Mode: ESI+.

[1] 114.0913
large (20-100%): 114.091 [C6H12NO+ precursor]
medium (5-20%): 86.071, 79.054 [C6H7+], 69.070 [C5H9+], 96.081 [C6H10N+], 68.050 [C4H6N+], 55.055 [C4H7+]
small (0-5%): 72.044 [C3H6NO+], 97.101, 56.050 [C3H6N+], 83.985, 101.949
-> The ion is C6H12NO+. The spectrum may be mixed. Eluted at 8.2 min. Collision energy 57.

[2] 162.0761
large (20-100%): 116.071 [C5H10NO2+], 84.044 [C4H6NO+], 60.081 [C3H10N+], 103.039 [C4H7O3+], 85.029 [C4H5O2+], 73.029 [C3H5O2+], 102.091
medium (5-20%): 72.045 [C3H6NO+], 130.050 [C5H8NO3+], 56.050 [C3H6N+], 89.039, 88.076 [C4H10NO+], 130.841
-> [M+H]+ of C6H11NO4; best candidate, uncertain: Glutamic acid gamma methyl ester, COC(=O)CCC(N)C(=O)O. Class: Carboxylic acids and derivatives. This scan alone may not settle the call. Eluted at 8.1 min. Collision energy 57.
Candidates for C6H11NO4 [M+H]+, with the chance of each: Glutamic acid gamma methyl ester, COC(=O)CCC(N)C(=O)O, p=0.64 | methyl glutamate, COC(=O)C(N)CCC(=O)O, p=0.03 | other, p=0.33

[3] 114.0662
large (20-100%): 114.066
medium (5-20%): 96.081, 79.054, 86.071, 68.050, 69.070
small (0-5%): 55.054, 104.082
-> The ion is C4H8N3O+. This scan alone may not settle the call. Eluted at 8.0 min. Collision energy 57.

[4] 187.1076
large (20-100%): 116.071 [C5H10NO2+], 70.065 [C4H8N+]
medium (5-20%): 187.109 [C8H15N2O3+ precursor], 88.022
-> Likely Alanyl-proline, CC(N)C(=O)N1CCCC1C(=O)O or a close isomer (C8H14N2O3, [M+H]+). Class: Carboxylic acids and derivatives. Eluted at 8.2 min. Collision energy 57.
Candidates for C8H14N2O3 [M+H]+, with the chance of each: Alanyl-proline, CC(N)C(=O)N1CCCC1C(=O)O, p=0.74 | other, p=0.26

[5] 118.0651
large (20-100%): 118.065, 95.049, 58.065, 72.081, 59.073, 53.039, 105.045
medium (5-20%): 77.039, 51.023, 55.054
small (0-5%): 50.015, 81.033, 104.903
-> The ion is C8H8N+. Eluted at 8.1 min. Collision energy 57.

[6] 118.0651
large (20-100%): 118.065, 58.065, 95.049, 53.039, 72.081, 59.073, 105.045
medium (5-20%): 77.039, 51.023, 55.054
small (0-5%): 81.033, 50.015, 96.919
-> The ion is C8H8N+. Eluted at 8.2 min. Collision energy 57.

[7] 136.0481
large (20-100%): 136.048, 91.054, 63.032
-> The ion is C4H7N3NaO+. This ion alone may not settle the call. Eluted at 8.1 min. Collision energy 57.

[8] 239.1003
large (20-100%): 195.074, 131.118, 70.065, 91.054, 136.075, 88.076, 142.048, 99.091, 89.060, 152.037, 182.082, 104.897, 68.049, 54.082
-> By mass alone: 136.075 C8H10NO+, 131.118 C6H15N2O+, 99.091 C5H11N2+, 89.060 C4H9O2+, 88.076 C4H10NO+, 70.065 C4H8N+, 68.049 C4H6N+. Often a marker: 136.075 (tyrosine immonium), 89.060 (polyethylene glycol unit), 70.065 (proline immonium); isomers are possible. Formula candidates: C9H16N2NaO4+ 0.23. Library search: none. The spectrum may be mixed. Eluted at 8.1 min. Collision energy 57.

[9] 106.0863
large (20-100%): 88.076 [C4H10NO+], 70.065 [C4H8N+], 106.086 [C4H12NO2+ precursor]
medium (5-20%): 64.927, 52.058
-> Likely Diethanolamine, OCCNCCO (C4H11NO2, [M+H]+). Class: Organonitrogen compounds. Eluted at 8.2 min. Collision energy 57.
Candidates for C4H11NO2 [M+H]+, with the chance of each: Diethanolamine, OCCNCCO, p=0.87 | other, p=0.13

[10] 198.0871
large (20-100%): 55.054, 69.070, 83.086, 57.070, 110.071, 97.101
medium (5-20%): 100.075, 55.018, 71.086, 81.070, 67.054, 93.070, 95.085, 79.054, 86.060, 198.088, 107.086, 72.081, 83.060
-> By mass alone: 110.071 C5H8N3+, 100.075 C5H10NO+, 95.085 C7H11+, 86.060 C4H8NO+, 83.086 C6H11+, 83.060 C4H7N2+, 81.070 C6H9+, 79.054 C6H7+, 72.081 C4H10N+, 71.086 C5H11+, 69.070 C5H9+, 67.054 C5H7+, 57.070 C4H9+, 55.054 C4H7+, 55.018 C3H3O+. Often a marker: 110.071 (histidine immonium); isomers are possible. No formula scored well. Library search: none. The spectrum may be mixed. Eluted at 8.2 min. Collision energy 57.

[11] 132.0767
large (20-100%): 90.055 [C3H8NO2+], 132.077 [C4H10N3O2+ precursor]
medium (5-20%): 86.096
small (0-5%): 87.055 [C3H7N2O+]
-> Likely Creatine, CN(CC(=O)O)C(=N)N (C4H9N3O2, [M+H]+). Class: Carboxylic acids and derivatives. Eluted at 8.2 min. Collision energy 57.
Candidates for C4H9N3O2 [M+H]+, with the chance of each: Creatine, CN(CC(=O)O)C(=N)N, p=0.88 | other, p=0.12

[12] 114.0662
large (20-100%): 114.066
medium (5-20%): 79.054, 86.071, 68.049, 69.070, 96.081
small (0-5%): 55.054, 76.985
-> The ion is C4H8N3O+. This scan alone may not settle the call. Eluted at 8.2 min. Collision energy 57.

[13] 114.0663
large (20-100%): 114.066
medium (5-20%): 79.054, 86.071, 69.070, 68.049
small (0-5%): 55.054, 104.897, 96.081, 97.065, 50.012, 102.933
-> The ion is C4H8N3O+. This scan alone may not settle the call. Eluted at 8.1 min. Collision energy 57.

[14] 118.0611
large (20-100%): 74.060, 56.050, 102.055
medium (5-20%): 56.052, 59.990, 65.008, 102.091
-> C3H8N3O2+; most likely C3H7N3O2 as [M+H]+. No structure assigned. The spectrum may be mixed. Eluted at 8.2 min. Collision energy 57.

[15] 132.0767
large (20-100%): 90.055 [C3H8NO2+], 86.096, 132.077 [C4H10N3O2+ precursor]
medium (5-20%): 93.948
-> C4H10N3O2+; most likely C4H9N3O2 as [M+H]+. No structure assigned. Class: Carboxylic acids and derivatives. The spectrum may be mixed. Eluted at 8.0 min. Collision energy 57.
Candidates for C4H9N3O2 [M+H]+, with the chance of each: Creatine, CN(CC(=O)O)C(=N)N, p=0.32 | 2-carbamimidamidopropanoic acid, CC(NC(=N)N)C(=O)O, p=0.05 | other, p=0.63

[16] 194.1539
large (20-100%): 194.154 [C12H20NO+ precursor]
small (0-5%): 67.054 [C5H7+], 70.065 [C4H8N+], 81.070 [C6H9+], 79.054 [C6H7+], 55.054 [C4H7+], 98.060 [C5H8NO+], 93.070 [C7H9+], 91.054 [C7H7+], 84.081 [C5H10N+], 95.085 [C7H11+], 135.044, 96.081 [C6H10N+], 84.044 [C4H6NO+], 56.050 [C3H6N+], 58.065 [C3H8N+], 95.049 [C6H7O+], 69.070 [C5H9+], 99.912, 107.085 [C8H11+], 79.100
-> C12H20NO+; most likely C12H19NO as [M+H]+. No structure assigned. Eluted at 8.2 min. Collision energy 57.
Candidates for C12H19NO [M+H]+, with the chance of each: 1-azatricyclo[7.3.1.05,13]tridecan-2-one, O=C1CCC2CCCC3CCCN1C32, p=0.15 | 4-methyl-9-azatricyclo[7.3.0.03,5]dodecan-8-one, CC1C2CCC(=O)N3CCCC3CC12, p=0.06 | C=CCC1CCCC(=O)N2CCCC12, p=0.05 | other, p=0.74

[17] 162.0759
large (20-100%): 103.039 [C4H7O3+], 60.081 [C3H10N+], 116.071 [C5H10NO2+], 85.028 [C4H5O2+], 84.044 [C4H6NO+], 102.091
medium (5-20%): 58.065 [C3H8N+], 57.034 [C3H5O+], 73.028 [C3H5O2+], 59.073, 56.050 [C3H6N+], 88.076 [C4H10NO+], 70.065 [C4H8N+]
-> [M+H]+ of C6H11NO4; best candidate, uncertain: Glutamic acid gamma methyl ester, COC(=O)CCC(N)C(=O)O. Class: Carboxylic acids and derivatives. The spectrum may be mixed. Eluted at 8.0 min. Collision energy 57.
Candidates for C6H11NO4 [M+H]+, with the chance of each: Glutamic acid gamma methyl ester, COC(=O)CCC(N)C(=O)O, p=0.67 | methyl glutamate, COC(=O)C(N)CCC(=O)O, p=0.03 | other, p=0.30

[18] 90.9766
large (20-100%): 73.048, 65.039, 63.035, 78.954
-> Likely siloxane background ion. Eluted at 8.1 min. Collision energy 57.

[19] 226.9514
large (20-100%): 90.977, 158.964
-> Likely inorganic or metal-containing ion. Eluted at 8.0 min. Collision energy 57.

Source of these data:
Species: Homo sapiens
Acquired on: Thermo Q Exactive HF hybrid Orbitrap
Sample metadata: material: A549 cells; strain: A549; time: 4 days; treatment: mock infection (DMEM only); genotype: Human
Data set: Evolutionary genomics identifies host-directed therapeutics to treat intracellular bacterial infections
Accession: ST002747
